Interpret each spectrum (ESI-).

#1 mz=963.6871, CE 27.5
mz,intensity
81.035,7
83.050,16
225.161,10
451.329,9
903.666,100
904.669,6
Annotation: Tentatively O=C1CCCCC(=O)NCCCCCCNC(=O)CCCCC(=O)NCCCCCCNC(=O)CCCCC(=O)NCCCCCCNC(=O)CCCCC(=O)NCCCCCCN1 (C48H88N8O8, [M+CH3COO]-). Confidence 0.68.
Annotated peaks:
- 81.035 C5H5O-
- 83.050 C5H7O-
- 225.161 C12H21N2O2-
- 903.666 C48H87N8O8-
Ranked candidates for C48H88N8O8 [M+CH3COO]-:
- O=C1CCCCC(=O)NCCCCCCNC(=O)CCCCC(=O)NCCCCCCNC(=O)CCCCC(=O)NCCCCCCNC(=O)CCCCC(=O)NCCCCCCN1 68%
- none of these 32%

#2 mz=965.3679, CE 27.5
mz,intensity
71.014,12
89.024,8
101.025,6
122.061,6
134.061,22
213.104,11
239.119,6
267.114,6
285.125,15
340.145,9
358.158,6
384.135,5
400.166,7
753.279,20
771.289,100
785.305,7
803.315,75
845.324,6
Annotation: Losses from the precursor: C6H10O5 to 803.315. Small ions: 122.061 C7H8NO-, 101.025 C4H5O3-, 89.024 C3H5O3-, 71.014 C3H3O2-.

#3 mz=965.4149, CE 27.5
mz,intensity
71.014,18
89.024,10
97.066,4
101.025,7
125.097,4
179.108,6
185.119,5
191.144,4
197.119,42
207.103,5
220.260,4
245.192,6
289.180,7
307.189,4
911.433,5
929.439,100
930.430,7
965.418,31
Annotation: Losses from the precursor: HCl to 929.439. Small ions: 101.025 C4H5O3-, 89.024 C3H5O3-, 71.014 C3H3O2-.

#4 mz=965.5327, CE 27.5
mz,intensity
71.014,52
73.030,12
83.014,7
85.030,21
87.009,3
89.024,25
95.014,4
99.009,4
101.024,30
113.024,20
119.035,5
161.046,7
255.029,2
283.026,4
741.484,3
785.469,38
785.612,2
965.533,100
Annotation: Losses from the precursor: C6H12O6 to 785.469. Small ions: 113.024 C5H5O3-, 101.024 C4H5O3-, 99.009 C4H3O3-, 95.014 C5H3O2-, 89.024 C3H5O3-, 87.009 C3H3O3-, 85.030 C4H5O2-, 83.014 C4H3O2-, 73.030 C3H5O2-, 71.014 C3H3O2-.

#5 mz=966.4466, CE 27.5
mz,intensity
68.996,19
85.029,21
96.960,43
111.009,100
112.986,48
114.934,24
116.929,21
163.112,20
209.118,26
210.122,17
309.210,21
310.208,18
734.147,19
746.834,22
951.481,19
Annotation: Small ions: 111.009 C5H3O3-, 85.029 C4H5O2-.

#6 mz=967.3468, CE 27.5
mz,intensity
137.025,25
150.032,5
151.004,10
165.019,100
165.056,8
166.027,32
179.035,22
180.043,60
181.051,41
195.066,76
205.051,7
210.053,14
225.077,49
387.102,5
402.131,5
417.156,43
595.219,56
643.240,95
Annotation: [M-H]- of C45H60O23; a weak lead is COc1cc(C2OCC3C(c4cc(OC)c(OC5OC(CO)C(O)C(O)C5O)c(OC)c4)OCC23)cc(OC)c1OC(CO)C(O)c1cc(OC)c(OC2OC(CO)C(O)C(O)C2O)c(OC)c1 or something close to it. Likely class: Lignan glycosides. Confidence 0.52.
Annotated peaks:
- 137.025 C7H5O3-
- 165.019 C8H5O4-
- 165.056 C9H9O3-
- 166.027 C8H6O4-•
- 179.035 C9H7O4-
- 180.043 C9H8O4-•
- 181.051 C9H9O4-
- 195.066 C10H11O4-
- 205.051 C11H9O4-
- 210.053 C10H10O5-•
- 225.077 C11H13O5-
- 387.102 C27H15O3-
- 417.156 C22H25O8-
- 595.219 C32H35O11-
- 643.240 C33H39O13-

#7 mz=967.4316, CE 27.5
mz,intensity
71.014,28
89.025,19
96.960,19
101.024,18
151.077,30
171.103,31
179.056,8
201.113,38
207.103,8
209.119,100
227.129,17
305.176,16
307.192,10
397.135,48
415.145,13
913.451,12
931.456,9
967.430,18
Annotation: Small ions: 151.077 C9H11O2-, 101.024 C4H5O3-, 89.025 C3H5O3-, 71.014 C3H3O2-.

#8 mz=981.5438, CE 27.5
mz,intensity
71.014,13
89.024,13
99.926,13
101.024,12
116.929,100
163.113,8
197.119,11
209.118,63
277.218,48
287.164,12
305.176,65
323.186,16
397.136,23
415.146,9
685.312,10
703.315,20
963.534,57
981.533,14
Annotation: Ion formula probably C51H81O18-. Confidence 0.63.
Annotated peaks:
- 71.014 C3H3O2-
- 89.024 C3H5O3-
- 101.024 C4H5O3-
- 163.113 C11H15O-
- 197.119 C11H17O3-
- 209.118 C12H17O3-
- 277.218 C18H29O2-
- 287.164 C18H23O3-
- 305.176 C18H25O4-
- 323.186 C18H27O5-
- 397.136 C15H25O12-
- 415.146 C15H27O13-
- 963.534 C51H79O17-
- 981.533 C51H81O18- (precursor)

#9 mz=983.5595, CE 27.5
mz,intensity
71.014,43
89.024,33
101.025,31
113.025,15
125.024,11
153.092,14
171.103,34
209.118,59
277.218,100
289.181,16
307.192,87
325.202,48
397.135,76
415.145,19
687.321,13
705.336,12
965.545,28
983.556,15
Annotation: Ion formula probably C51H83O18-. Confidence 0.77.
Annotated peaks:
- 71.014 C3H3O2-
- 89.024 C3H5O3-
- 101.025 C4H5O3-
- 113.025 C5H5O3-
- 125.024 C6H5O3-
- 153.092 C9H13O2-
- 171.103 C9H15O3-
- 209.118 C12H17O3-
- 277.218 C18H29O2-
- 289.181 C18H25O3-
- 307.192 C18H27O4-
- 325.202 C18H29O5-
- 397.135 C15H25O12-
- 415.145 C15H27O13-
- 687.321 C33H51O15-
- 705.336 C33H53O16-
- 965.545 C51H81O17-
- 983.556 C51H83O18- (precursor)

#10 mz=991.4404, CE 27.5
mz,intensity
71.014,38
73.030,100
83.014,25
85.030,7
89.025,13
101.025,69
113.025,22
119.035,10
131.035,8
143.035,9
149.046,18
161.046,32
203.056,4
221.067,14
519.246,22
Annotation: Small ions: 113.025 C5H5O3-, 101.025 C4H5O3-, 89.025 C3H5O3-, 85.030 C4H5O2-, 83.014 C4H3O2-, 73.030 C3H5O2-, 71.014 C3H3O2-.

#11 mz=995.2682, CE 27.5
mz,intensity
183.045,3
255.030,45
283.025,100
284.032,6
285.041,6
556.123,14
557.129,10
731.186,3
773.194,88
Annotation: Likely formula C42H48O24 ([M+CH3COO]-, ion C44H51O26-). Confidence 0.81.
Annotated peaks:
- 285.041 C15H9O6-
- 556.123 C27H24O13-•
- 557.129 C27H25O13-
- 773.194 C36H37O19-

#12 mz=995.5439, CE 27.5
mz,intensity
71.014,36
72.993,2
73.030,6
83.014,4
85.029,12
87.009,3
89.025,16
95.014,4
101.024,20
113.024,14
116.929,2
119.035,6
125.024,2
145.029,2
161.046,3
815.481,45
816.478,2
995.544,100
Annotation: Ion formula probably C48H83O21-. Confidence 0.84.
Annotated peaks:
- 71.014 C3H3O2-
- 72.993 C2HO3-
- 73.030 C3H5O2-
- 83.014 C4H3O2-
- 85.029 C4H5O2-
- 87.009 C3H3O3-
- 89.025 C3H5O3-
- 95.014 C5H3O2-
- 101.024 C4H5O3-
- 113.024 C5H5O3-
- 119.035 C4H7O4-
- 161.046 C6H9O5-
- 815.481 C42H71O15-
- 995.544 C48H83O21- (precursor)

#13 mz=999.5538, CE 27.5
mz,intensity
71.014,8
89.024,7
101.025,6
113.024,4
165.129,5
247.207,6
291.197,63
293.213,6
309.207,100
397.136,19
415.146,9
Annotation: Small ions: 101.025 C4H5O3-, 89.024 C3H5O3-, 71.014 C3H3O2-.

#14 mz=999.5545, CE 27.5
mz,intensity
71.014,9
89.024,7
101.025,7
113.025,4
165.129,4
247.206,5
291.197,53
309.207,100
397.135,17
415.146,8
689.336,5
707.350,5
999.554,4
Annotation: Small ions: 101.025 C4H5O3-, 89.024 C3H5O3-, 71.014 C3H3O2-.

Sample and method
Species named by the depositors: Aconitum carmichaelii
MS platform: Q Exactive
Project: Reference metabolome of Aconitum carmichaelii, several tissues, redundant spectra removed
